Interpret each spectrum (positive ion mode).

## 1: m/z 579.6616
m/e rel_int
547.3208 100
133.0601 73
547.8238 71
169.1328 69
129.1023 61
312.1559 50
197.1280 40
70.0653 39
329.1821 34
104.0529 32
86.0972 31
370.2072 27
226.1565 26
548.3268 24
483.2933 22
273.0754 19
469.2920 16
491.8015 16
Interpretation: By mass alone: 129.1023 C6H13N2O+, 70.0653 C4H8N+. Possible markers: 70.0653 (proline immonium). Eluted at 259 s.

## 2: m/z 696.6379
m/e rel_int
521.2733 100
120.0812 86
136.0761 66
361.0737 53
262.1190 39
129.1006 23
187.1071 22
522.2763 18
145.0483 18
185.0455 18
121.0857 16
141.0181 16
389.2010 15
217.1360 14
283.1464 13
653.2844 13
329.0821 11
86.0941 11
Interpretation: By mass alone: 136.0761 C8H10NO+, 120.0812 C8H10N+. Possible markers: 136.0761 (tyrosine immonium), 120.0812 (phenylalanine immonium). Eluted at 250 s.

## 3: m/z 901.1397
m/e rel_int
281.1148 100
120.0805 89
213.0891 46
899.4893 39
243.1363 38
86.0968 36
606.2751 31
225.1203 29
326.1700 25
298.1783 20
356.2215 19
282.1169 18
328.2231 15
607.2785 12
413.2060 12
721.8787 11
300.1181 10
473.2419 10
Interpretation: By mass alone: 120.0805 C8H10N+, 86.0968 C5H12N+. Possible markers: 120.0805 (phenylalanine immonium), 86.0968 (leucine or isoleucine immonium). Eluted at 306 s.

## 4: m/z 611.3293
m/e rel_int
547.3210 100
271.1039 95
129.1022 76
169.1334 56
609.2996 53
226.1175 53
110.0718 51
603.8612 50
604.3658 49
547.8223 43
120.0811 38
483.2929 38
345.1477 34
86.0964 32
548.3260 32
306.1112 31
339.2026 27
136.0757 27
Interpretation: By mass alone: 169.1334 C9H17N2O+, 136.0757 C8H10NO+, 129.1022 C6H13N2O+, 120.0811 C8H10N+, 86.0964 C5H12N+. Possible markers: 136.0757 (tyrosine immonium), 120.0811 (phenylalanine immonium), 86.0964 (leucine or isoleucine immonium). Eluted at 254 s.

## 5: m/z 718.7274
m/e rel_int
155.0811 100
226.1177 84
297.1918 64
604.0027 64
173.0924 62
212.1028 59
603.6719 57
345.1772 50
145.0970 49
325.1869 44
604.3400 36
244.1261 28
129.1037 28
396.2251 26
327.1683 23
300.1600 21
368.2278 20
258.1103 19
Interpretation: By mass alone: 173.0924 C7H13N2O3+, 145.0970 C6H13N2O2+. Eluted at 250 s.

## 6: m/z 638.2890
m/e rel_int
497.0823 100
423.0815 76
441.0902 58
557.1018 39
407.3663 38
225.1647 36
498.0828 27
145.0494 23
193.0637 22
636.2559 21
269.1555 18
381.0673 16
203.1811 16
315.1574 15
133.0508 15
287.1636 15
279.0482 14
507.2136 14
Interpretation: By mass alone: 133.0508 C6H5N4+. Eluted at 276 s.

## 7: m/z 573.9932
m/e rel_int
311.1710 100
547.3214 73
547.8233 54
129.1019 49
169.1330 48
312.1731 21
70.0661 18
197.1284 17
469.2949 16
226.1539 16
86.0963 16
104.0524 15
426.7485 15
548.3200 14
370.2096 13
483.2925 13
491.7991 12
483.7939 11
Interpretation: By mass alone: 86.0963 C5H12N+. Possible markers: 86.0963 (leucine or isoleucine immonium). Eluted at 263 s.

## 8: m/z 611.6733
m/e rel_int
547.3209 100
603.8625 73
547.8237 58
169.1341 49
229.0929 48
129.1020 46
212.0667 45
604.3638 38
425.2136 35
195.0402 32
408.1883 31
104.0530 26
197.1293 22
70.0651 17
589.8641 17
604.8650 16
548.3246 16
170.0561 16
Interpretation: By mass alone: 170.0561 C6H8N3O3+, 169.1341 C9H17N2O+, 129.1020 C6H13N2O+, 70.0651 C4H8N+. Possible markers: 70.0651 (proline immonium). Eluted at 256 s.

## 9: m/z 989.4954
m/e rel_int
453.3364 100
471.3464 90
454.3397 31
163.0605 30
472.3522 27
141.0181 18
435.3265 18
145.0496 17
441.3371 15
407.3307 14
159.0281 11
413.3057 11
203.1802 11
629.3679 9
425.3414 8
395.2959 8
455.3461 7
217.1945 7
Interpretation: Tentatively CC1(C)CCC2(C(=O)OC3OC(CO)C(O)C(O)C3O)CCC3(C)C(=CCC4C5(C)CC(O)C(OC6OC(C(=O)O)C(O)C(O)C6OC6OC(CO)C(O)C(O)C6O)C(C)(CO)C5CCC43C)C2C1 or a related isomer (C48H76O21, [M+H]+). Eluted at 297 s.
Peaks:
141.0181: C6H5O4+
145.0496: C6H9O4+
159.0281: C6H7O5+
163.0605: C6H11O5+
203.1802: C15H23+
217.1945: C16H25+
395.2959: C27H39O2+
407.3307: C29H43O+
413.3057: C27H41O3+
425.3414: C29H45O2+
435.3265: C30H43O2+
441.3371: C29H45O3+
453.3364: C30H45O3+
471.3464: C30H47O4+
629.3679: C36H53O9+

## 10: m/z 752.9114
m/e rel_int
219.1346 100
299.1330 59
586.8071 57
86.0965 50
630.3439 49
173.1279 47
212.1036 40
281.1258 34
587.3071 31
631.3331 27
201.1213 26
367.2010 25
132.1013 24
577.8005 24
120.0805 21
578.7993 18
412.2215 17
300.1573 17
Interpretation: By mass alone: 120.0805 C8H10N+, 86.0965 C5H12N+. Possible markers: 120.0805 (phenylalanine immonium), 86.0965 (leucine or isoleucine immonium). Eluted at 267 s.

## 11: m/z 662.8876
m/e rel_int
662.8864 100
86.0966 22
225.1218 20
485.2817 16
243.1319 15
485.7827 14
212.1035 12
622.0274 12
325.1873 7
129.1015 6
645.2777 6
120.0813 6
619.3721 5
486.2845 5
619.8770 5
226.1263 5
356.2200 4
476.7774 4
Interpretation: By mass alone: 120.0813 C8H10N+, 86.0966 C5H12N+. Possible markers: 120.0813 (phenylalanine immonium), 86.0966 (leucine or isoleucine immonium). Eluted at 269 s.

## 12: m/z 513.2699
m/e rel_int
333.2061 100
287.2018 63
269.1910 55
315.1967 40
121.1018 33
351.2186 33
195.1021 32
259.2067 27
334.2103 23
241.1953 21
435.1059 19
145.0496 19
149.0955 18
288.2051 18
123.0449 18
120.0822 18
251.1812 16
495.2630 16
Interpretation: Precursor loses C6H12O6 to 333.2061. By mass alone: 145.0496 C6H9O4+, 121.1018 C9H13+. Eluted at 245 s.

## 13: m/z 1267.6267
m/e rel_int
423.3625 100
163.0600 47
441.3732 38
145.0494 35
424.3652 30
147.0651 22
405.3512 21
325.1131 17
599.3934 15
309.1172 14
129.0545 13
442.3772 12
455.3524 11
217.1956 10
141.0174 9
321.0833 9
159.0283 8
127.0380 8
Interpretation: Tentatively CC1OC(OC2C(OC3C(OC4CCC5(C)C(CCC6(C)C5CC=C5C7CC(C)(C)CC(OC8OC(CO)C(O)C(O)C8OC8OC(CO)C(O)C(O)C8O)C7(C)CCC56C)C4(C)CO)OC(C(=O)O)C(O)C3O)OC(CO)C(O)C2O)C(O)C(O)C1O or a related isomer (C60H98O28, [M+H]+). Eluted at 265 s.
Peaks:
129.0545: C6H9O3+
141.0174: C6H5O4+
145.0494: C6H9O4+
147.0651: C6H11O4+
159.0283: C6H7O5+
163.0600: C6H11O5+
217.1956: C16H25+
309.1172: C12H21O9+
325.1131: C12H21O10+
405.3512: C30H45+
423.3625: C30H47O+
441.3732: C30H49O2+
455.3524: C30H47O3+

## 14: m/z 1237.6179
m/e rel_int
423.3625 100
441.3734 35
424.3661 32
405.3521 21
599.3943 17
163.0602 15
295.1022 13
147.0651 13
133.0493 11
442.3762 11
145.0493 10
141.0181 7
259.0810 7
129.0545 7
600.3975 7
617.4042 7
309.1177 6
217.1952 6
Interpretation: Tentatively CC1OC(OC2C(OC3C(OC4CCC5(C)C(CCC6(C)C5CC=C5C7CC(C)(C)CC(OC8OCC(O)C(O)C8OC8OC(CO)C(O)C(O)C8O)C7(C)CCC56C)C4(C)CO)OC(C(=O)O)C(O)C3O)OC(CO)C(O)C2O)C(O)C(O)C1O or a related isomer (C59H96O27, [M+H]+). Eluted at 273 s.
Peaks:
129.0545: C6H9O3+
133.0493: C5H9O4+
141.0181: C6H5O4+
145.0493: C6H9O4+
147.0651: C6H11O4+
163.0602: C6H11O5+
217.1952: C16H25+
259.0810: C11H15O7+
295.1022: C11H19O9+
309.1177: C12H21O9+
405.3521: C30H45+
423.3625: C30H47O+
441.3734: C30H49O2+
Chance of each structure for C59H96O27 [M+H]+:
CC1OC(OC2C(OC3C(C(=O)O)OC(OC4CCC5(C)C(CCC6(C)C5CCC57OCC8(CCC(C)(C)CC85)C(O)CC67C)C4(C)C)C(OC4OC(CO)C(OC5OC(CO)C(O)C5O)C(O)C4O)C3O)OC(CO)C(O)C2O)C(O)C(O)C1O (7%)
CC1OC(OC2C(OC3C(O)C(C(=O)O)OC(OC4CCC5(C)C(CCC6(C)C5CCC57OCC8(CCC(C)(C)CC85)C(O)CC67C)C4(C)C)C3OC3OC(CO)C(OC4OCC(O)C(O)C4O)C(O)C3O)OC(CO)C(O)C2O)C(O)C(O)C1O (6%)
CC1OC(OC2C(OC3C(OC4CCC5(C)C(CCC6(C)C5CC=C5C7CC(C)(C)CC(OC8OCC(O)C(O)C8OC8OC(CO)C(O)C(O)C8O)C7(C)CCC56C)C4(C)CO)OC(C(=O)O)C(O)C3O)OC(CO)C(O)C2O)C(O)C(O)C1O (4%)
other (83%)

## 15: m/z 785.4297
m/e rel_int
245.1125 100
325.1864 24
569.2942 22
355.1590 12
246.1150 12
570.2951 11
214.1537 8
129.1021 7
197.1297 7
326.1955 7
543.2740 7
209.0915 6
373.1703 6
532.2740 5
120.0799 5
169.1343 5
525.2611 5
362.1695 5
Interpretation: By mass alone: 169.1343 C9H17N2O+, 129.1021 C6H13N2O+. Eluted at 291 s.

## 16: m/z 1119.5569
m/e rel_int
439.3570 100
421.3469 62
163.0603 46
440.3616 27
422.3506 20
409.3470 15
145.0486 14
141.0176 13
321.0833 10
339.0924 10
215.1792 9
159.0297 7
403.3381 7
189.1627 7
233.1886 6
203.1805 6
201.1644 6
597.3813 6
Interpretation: Tentatively CC1(C)CCC2(C(=O)OC3OC(CO)C(O)C(O)C3O)CCC3(C)C(=CCC4C5(C)CCC(OC6OC(C(=O)O)C(O)C(O)C6OC6OC(CO)C(OC7OC(CO)C(O)C(O)C7O)C(O)C6O)C(C)(C)C5CCC43C)C2C1 or a related isomer (C54H86O24, [M+H]+). Eluted at 322 s.
Peaks:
141.0176: C6H5O4+
159.0297: C6H7O5+
163.0603: C6H11O5+
201.1644: C15H21+
203.1805: C15H23+
215.1792: C16H23+
339.0924: C12H19O11+
409.3470: C29H45O+
421.3469: C30H45O+
439.3570: C30H47O2+

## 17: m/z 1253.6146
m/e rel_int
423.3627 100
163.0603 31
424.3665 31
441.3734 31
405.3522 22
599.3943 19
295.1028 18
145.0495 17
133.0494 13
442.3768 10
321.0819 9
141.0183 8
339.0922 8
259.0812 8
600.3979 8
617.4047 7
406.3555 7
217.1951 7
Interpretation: Tentatively CC1(C)CC(OC2OCC(O)C(O)C2OC2OC(CO)C(O)C(O)C2O)C2(C)CCC3(C)C(=CCC4C5(C)CCC(OC6OC(C(=O)O)C(O)C(O)C6OC6OC(CO)C(O)C(O)C6OC6OC(CO)C(O)C(O)C6O)C(C)(CO)C5CCC43C)C2C1 or a related isomer (C59H96O28, [M+H]+). Eluted at 271 s.
Peaks:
133.0494: C5H9O4+
141.0183: C6H5O4+
145.0495: C6H9O4+
163.0603: C6H11O5+
217.1951: C16H25+
259.0812: C11H15O7+
295.1028: C11H19O9+
321.0819: C12H17O10+
339.0922: C12H19O11+
405.3522: C30H45+
423.3627: C30H47O+
441.3734: C30H49O2+

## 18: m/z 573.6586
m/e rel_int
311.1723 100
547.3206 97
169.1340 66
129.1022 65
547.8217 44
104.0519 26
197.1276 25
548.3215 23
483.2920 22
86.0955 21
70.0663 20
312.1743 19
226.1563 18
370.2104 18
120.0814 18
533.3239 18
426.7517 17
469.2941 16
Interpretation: By mass alone: 169.1340 C9H17N2O+, 129.1022 C6H13N2O+, 120.0814 C8H10N+. Possible markers: 120.0814 (phenylalanine immonium). Eluted at 264 s.

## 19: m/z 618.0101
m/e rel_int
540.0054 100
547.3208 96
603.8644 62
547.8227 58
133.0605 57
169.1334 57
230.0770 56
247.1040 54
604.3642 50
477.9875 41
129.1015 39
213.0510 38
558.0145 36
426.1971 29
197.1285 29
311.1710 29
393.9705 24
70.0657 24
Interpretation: By mass alone: 169.1334 C9H17N2O+, 70.0657 C4H8N+. Possible markers: 70.0657 (proline immonium). Eluted at 255 s.

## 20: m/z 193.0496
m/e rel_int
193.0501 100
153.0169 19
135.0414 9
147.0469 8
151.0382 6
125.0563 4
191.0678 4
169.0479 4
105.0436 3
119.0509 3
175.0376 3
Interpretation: Ion formula C10H9O4+; adduct and structure open. A better scan would help confirm this. Eluted at 253 s.

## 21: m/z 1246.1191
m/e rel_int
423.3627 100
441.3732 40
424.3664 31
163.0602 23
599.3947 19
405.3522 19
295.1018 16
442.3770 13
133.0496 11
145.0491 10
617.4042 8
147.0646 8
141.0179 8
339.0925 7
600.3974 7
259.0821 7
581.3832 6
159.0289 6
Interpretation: By mass alone: 163.0602 C6H11O5+, 159.0289 C6H7O5+, 133.0496 C5H9O4+. Possible markers: 163.0602 (hexose oxonium). Eluted at 273 s.

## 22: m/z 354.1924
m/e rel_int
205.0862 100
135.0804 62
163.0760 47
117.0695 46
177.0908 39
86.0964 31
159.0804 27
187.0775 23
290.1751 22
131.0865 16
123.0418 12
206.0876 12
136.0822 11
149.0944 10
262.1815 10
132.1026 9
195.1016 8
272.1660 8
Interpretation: Likely formula C18H27NO6 ([M+H]+, ion C18H28NO6+). Eluted at 259 s.
Peaks:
86.0964: C5H12N+
117.0695: C9H9+
131.0865: C10H11+
132.1026: C6H14NO2+
135.0804: C9H11O+
159.0804: C11H11O+
163.0760: C10H11O2+
177.0908: C11H13O2+
195.1016: C11H15O3+
205.0862: C12H13O3+
290.1751: C17H24NO3+ (CH2O2 + H2O lost)

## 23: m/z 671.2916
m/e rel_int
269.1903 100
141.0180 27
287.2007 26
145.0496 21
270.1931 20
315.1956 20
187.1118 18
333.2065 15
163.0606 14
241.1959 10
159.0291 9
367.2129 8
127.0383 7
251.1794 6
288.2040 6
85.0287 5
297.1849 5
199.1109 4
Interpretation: Likely formula C32H46O15 ([M+H]+, ion C32H47O15+). Eluted at 248 s.
Peaks:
85.0287: C4H5O2+
127.0383: C6H7O3+
141.0180: C6H5O4+
145.0496: C6H9O4+
159.0291: C6H7O5+
163.0606: C6H11O5+
187.1118: C13H15O+
199.1109: C14H15O+
241.1959: C18H25+
251.1794: C19H23+
269.1903: C19H25O+
287.2007: C19H27O2+
297.1849: C20H25O2+
315.1956: C20H27O3+
333.2065: C20H29O4+
367.2129: C20H31O6+

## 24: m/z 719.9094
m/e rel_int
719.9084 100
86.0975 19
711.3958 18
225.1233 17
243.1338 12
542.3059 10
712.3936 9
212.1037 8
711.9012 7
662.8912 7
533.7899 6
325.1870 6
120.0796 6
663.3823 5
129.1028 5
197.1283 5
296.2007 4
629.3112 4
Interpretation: By mass alone: 129.1028 C6H13N2O+. Eluted at 268 s.

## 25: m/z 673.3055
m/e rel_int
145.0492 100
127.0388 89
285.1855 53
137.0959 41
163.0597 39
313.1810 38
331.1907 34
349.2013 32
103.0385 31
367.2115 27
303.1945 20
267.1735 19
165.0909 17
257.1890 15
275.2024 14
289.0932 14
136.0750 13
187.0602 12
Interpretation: Likely formula C32H48O15 ([M+H]+, ion C32H49O15+). Eluted at 253 s.
Peaks:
103.0385: C4H7O3+
127.0388: C6H7O3+
137.0959: C9H13O+
145.0492: C6H9O4+
163.0597: C6H11O5+
165.0909: C10H13O2+
187.0602: C8H11O5+
257.1890: C18H25O+
267.1735: C19H23O+
285.1855: C19H25O2+
303.1945: C19H27O3+
313.1810: C20H25O3+
331.1907: C20H27O4+
349.2013: C20H29O5+
367.2115: C20H31O6+

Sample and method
Source given for the study: food metagenome
Mass spectrometer: maXis
Extract: ethanol-water (19:1)
Setting: solid material, frozen
Method: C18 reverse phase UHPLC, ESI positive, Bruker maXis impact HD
Food category: food_source_plant
Material: Refried_beans
Dataset: GFOP - Food - Beverage - Data set 1
Keywords: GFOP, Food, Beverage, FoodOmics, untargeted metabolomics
